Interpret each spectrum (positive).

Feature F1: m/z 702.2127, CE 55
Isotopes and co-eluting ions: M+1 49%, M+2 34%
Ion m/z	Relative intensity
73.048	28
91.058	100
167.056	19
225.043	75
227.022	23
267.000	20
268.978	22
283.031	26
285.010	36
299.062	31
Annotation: Likely siloxane background ion. Elutes at 16.0 min.

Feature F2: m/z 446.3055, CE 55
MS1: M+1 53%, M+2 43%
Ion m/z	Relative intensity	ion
60.910	8
67.055	10	C5H7+
69.071	9	C5H9+
81.071	29	C6H9+
91.058	13
95.086	25	C7H11+
105.034	20	C7H5O+
109.101	10	C8H13+
178.078	31	C14H10+•
179.086	100	C14H11+
Annotation: Tentative composition C30H40NO2+. Elutes at 16.0 min.
Structure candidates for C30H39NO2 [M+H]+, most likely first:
- C=CCC1C(C)CCCC(CC)CCCN1C(=O)OCC1c2ccccc2-c2ccccc21: 0.13
- none of these: 0.87

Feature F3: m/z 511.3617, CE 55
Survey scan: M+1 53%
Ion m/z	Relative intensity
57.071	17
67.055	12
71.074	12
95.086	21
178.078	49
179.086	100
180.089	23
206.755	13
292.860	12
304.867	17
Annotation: C32H48NO4+; most likely C32H47NO4 as [M+H]+. No structure assigned. What was isolated is the M+1 isotope of that ion. Elutes at 16.1 min.

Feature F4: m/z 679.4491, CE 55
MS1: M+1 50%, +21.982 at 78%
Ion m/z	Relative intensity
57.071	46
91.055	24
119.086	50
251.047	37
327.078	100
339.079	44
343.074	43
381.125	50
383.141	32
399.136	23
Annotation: Low-mass fragments fit 119.086 C9H11+, 91.055 C7H7+. Formula: undetermined. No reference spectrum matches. Elutes at 16.1 min.

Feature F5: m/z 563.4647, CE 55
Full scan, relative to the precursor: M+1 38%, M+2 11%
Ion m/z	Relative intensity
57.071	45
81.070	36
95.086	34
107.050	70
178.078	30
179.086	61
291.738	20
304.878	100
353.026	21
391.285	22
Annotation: Low-mass fragments fit 107.050 C7H7O+, 95.086 C7H11+, 81.070 C6H9+. Formula: undetermined. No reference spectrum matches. Elutes at 16.1 min.

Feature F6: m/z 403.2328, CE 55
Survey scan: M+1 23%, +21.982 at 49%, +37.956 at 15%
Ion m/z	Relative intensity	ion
57.071	20	C4H9+
69.034	27	C4H5O+
95.086	13	C7H11+
111.008	11	C5H3O3+
129.019	100	C5H5O4+
139.003	42
157.013	12	C6H5O5+
202.215	58
304.861	13
304.882	26
Annotation: C20H35O8+; most likely C20H34O8 as [M+H]+. No structure assigned. Likely class: Carboxylic acids and derivatives. Elutes at 16.1 min.

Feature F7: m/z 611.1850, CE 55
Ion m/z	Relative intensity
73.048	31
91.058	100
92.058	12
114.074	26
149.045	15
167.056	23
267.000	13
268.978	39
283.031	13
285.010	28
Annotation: Low-mass fragments fit 149.045 C5H9O5+. Formula: undetermined. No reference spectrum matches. Elutes at 16.1 min.

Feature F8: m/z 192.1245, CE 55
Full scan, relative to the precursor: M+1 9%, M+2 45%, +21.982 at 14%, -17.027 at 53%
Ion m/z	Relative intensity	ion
105.070	36
109.076	52	C6H9N2+ (C3H5N3 lost)
110.072	72	C5H8N3+ (C4H6N2 lost)
111.079	38
118.968	100
122.072	40	C6H8N3+ (C3H6N2 lost)
150.103	35	C8H12N3+ (CH2N2 lost)
151.098	39	C7H11N4+ (C2H3N lost)
151.941	66
192.124	56	precursor
Annotation: Composition C9H14N5+; not identified further. Elutes at 16.2 min.

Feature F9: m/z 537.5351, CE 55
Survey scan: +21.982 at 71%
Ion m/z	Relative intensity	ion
57.071	6	C4H9+
69.071	3
91.058	5
129.930	3
178.078	3
179.086	7
281.295	14	C18H37N2+
282.279	100	C18H36NO+
283.282	8
304.865	11
Annotation: Tentative composition C34H69N2O2+. Elutes at 16.2 min.
Structure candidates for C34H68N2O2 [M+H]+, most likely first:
- N-[2-(hexadecanoylamino)ethyl]hexadecanamide, CCCCCCCCCCCCCCCC(=O)NCCNC(=O)CCCCCCCCCCCCCCC: 0.44
- none of these: 0.56

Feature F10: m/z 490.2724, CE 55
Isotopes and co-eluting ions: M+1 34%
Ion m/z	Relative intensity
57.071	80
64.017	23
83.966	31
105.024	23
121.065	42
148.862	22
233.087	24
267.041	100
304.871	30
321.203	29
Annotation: Tentative composition C29H41KNO3+. This ion alone may not settle the call. Elutes at 16.3 min.

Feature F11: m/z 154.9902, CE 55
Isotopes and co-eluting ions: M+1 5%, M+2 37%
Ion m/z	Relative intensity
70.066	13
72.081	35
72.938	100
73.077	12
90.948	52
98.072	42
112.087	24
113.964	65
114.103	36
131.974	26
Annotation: Formula: undetermined. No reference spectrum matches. Elutes at 16.3 min.

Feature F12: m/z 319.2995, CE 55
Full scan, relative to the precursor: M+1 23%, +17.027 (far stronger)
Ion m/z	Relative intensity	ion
55.055	11	C4H7+
67.055	83	C5H7+
69.071	13	C5H9+
79.055	16	C6H7+
81.071	100	C6H9+
93.070	16	C7H9+
95.086	84	C7H11+
109.102	36	C8H13+
121.101	9	C9H13+
123.117	10	C9H15+
Annotation: C22H39O+; most likely C22H40O2 as [M+H-H2O]+. No structure assigned. Likely class: Fatty Acyls. Elutes at 16.3 min.

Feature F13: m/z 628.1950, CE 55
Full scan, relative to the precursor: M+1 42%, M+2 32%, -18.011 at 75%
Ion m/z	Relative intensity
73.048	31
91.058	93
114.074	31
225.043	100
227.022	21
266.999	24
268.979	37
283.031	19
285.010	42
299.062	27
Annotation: Likely siloxane background ion. A better scan would help confirm this. Elutes at 16.3 min.

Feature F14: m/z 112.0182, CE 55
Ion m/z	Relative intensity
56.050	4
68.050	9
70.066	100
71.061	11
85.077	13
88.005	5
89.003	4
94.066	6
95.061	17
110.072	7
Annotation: Formula: undetermined. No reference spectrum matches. The spectrum may be mixed. Elutes at 16.4 min.

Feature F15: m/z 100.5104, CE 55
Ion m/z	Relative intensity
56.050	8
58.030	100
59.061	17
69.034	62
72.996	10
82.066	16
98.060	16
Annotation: Formula: undetermined. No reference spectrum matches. The spectrum may be mixed. Elutes at 16.4 min.

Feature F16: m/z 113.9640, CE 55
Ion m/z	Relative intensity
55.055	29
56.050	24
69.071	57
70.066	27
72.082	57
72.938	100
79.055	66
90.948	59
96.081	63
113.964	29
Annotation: Formula: undetermined. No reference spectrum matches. The spectrum may be mixed. Elutes at 16.5 min.

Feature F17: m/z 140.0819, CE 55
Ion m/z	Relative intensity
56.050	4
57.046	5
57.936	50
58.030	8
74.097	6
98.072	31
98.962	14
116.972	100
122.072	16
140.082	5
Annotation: C6H10N3O+; most likely C6H9N3O as [M+H]+. No structure assigned. Some main peaks are unassigned, so the spectrum may be mixed. The spectrum may be mixed. Elutes at 16.5 min.

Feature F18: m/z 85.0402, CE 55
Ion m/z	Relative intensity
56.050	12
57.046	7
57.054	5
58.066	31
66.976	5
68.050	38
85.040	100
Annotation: Formula: undetermined. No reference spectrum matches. The spectrum may be mixed. Elutes at 16.5 min.

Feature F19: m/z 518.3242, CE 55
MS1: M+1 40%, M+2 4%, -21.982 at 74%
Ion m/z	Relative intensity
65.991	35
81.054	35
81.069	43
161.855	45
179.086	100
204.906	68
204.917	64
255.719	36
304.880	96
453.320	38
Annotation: Composition C31H45NNaO4+; not identified further. This ion alone may not settle the call. Some main peaks are unassigned, so the spectrum may be mixed. Elutes at 16.5 min.

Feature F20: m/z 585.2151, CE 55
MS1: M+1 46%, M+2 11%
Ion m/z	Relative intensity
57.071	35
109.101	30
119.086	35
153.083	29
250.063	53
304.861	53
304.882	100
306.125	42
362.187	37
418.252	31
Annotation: Tentative composition C35H34KN2O4+. This ion alone may not settle the call. Elutes at 16.5 min.

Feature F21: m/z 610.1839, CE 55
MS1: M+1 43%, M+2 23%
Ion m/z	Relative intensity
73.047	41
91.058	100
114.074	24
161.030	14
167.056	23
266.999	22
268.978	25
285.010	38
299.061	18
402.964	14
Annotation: Formula: undetermined. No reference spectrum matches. Elutes at 16.5 min.

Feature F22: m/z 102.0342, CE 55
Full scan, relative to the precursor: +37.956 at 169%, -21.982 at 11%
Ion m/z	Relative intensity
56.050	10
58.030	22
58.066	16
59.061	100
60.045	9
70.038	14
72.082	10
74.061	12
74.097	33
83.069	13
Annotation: Formula: undetermined. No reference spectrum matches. Elutes at 16.6 min.

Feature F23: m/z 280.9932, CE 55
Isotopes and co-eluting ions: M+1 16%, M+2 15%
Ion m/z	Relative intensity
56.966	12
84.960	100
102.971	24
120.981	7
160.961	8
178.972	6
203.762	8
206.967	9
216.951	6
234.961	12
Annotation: Likely inorganic or metal-containing ion. Elutes at 16.7 min.

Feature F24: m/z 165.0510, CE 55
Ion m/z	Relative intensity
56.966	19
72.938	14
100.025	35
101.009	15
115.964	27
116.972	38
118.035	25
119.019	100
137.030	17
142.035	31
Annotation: Formula: undetermined. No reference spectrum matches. The spectrum may be mixed. Elutes at 16.7 min.

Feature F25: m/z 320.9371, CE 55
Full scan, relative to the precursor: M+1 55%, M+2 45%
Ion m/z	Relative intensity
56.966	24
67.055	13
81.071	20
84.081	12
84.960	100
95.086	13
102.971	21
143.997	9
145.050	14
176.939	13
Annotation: Low-mass fragments fit 95.086 C7H11+, 84.081 C5H10N+, 81.071 C6H9+. Formula: undetermined. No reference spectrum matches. Elutes at 16.8 min.

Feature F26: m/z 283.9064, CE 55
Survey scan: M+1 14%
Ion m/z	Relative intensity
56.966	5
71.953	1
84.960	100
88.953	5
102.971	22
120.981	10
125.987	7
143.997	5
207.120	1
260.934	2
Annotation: Likely inorganic or metal-containing ion. Elutes at 16.8 min.

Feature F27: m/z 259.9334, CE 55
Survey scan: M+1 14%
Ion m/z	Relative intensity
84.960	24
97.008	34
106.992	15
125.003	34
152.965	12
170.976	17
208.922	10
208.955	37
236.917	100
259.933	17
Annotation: Likely inorganic or metal-containing ion. Elutes at 16.9 min.

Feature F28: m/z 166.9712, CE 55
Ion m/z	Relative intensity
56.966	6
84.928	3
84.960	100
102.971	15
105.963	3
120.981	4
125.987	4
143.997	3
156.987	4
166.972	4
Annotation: Likely inorganic or metal-containing ion. The spectrum may be mixed. Elutes at 17.0 min.

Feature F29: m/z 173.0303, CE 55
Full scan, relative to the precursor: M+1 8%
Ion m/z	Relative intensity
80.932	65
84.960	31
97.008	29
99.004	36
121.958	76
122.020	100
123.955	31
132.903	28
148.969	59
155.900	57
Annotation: Likely inorganic or metal-containing ion. Elutes at 17.0 min.

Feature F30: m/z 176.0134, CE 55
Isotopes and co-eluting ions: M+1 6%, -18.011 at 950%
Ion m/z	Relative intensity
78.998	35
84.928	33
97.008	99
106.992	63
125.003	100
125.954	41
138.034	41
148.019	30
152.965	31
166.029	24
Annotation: Neutral losses: CO to 148.019. Formula: undetermined. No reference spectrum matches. Elutes at 17.0 min.

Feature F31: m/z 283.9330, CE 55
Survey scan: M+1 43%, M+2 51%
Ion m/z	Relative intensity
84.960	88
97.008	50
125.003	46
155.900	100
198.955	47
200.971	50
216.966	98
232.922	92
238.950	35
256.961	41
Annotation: Likely inorganic or metal-containing ion. Elutes at 17.2 min.

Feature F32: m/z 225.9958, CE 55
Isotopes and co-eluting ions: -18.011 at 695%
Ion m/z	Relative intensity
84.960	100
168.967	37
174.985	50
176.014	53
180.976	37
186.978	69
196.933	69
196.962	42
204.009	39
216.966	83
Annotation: Neutral losses: CH3NO to 180.976. Formula: undetermined. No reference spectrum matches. Elutes at 17.2 min.

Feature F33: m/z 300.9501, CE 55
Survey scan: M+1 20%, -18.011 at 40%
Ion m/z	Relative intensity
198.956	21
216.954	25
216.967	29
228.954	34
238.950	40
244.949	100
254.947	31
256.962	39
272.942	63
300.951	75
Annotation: Likely inorganic or metal-containing ion. Elutes at 17.2 min.

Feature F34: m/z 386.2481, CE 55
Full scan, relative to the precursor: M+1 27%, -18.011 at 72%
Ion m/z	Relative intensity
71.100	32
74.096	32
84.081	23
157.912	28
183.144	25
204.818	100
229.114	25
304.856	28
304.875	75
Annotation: Low-mass fragments fit 84.081 C5H10N+, 74.096 C4H12N+. Formula: undetermined. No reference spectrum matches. Elutes at 17.3 min.

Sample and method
Sample origin: Bacteroides thetaiotaomicron
Instrument: Thermo Q-Exactive HF
Preparation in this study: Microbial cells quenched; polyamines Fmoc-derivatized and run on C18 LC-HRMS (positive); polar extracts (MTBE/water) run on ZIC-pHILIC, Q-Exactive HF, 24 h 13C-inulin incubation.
Sample metadata: time: 24 h; method: Fmoc-derivatization-LC-HRMS; treatment: 13C-labelled inulin tracer; strain: ATCC 29148; material: microbial cells
Project: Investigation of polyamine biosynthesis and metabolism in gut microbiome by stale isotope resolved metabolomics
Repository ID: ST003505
